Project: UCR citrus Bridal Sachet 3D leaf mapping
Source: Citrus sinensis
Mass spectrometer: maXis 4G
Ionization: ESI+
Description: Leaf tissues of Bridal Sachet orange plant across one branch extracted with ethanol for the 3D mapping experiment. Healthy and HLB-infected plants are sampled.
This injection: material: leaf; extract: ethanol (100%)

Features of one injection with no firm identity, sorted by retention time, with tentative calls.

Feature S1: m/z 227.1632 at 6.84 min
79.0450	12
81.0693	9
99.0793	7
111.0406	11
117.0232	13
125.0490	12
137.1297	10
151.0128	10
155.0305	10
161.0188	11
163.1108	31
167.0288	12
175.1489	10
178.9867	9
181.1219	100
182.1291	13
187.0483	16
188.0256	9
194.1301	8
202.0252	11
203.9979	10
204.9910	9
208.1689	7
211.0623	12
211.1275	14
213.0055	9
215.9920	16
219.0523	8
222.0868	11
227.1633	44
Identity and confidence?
Ion formula C13H23O3+; adduct and structure open. This scan alone may not settle the call.

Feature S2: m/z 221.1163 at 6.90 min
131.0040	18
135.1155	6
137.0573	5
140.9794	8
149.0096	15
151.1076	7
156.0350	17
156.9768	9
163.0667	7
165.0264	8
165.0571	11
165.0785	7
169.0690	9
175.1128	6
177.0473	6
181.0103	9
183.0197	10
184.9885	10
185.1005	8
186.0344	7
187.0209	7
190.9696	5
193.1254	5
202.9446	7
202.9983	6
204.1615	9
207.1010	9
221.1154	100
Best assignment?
Best ion formula, uncertain: C13H17O3+. This scan alone may not settle the call.

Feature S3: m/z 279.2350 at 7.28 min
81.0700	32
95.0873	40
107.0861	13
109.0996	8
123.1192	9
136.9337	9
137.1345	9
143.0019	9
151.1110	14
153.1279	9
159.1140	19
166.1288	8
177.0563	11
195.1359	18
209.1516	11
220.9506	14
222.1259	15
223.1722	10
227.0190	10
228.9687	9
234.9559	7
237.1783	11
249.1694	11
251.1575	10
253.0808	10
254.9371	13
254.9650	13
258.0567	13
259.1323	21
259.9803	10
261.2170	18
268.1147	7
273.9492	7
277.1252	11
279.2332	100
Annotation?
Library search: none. No formula scored well. Neutral losses: C4H8 to 223.1722. By mass alone: 153.1279 C10H17O+, 107.0861 C8H11+.

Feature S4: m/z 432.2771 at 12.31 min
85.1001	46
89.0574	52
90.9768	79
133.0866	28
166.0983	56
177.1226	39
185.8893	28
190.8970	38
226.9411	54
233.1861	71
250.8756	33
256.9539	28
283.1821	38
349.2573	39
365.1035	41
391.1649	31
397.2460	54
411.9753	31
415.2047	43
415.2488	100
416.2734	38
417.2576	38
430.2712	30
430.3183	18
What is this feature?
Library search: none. No formula scored well. Neutral losses: NH3 to 415.2488. By mass alone: 85.1001 C6H13+.
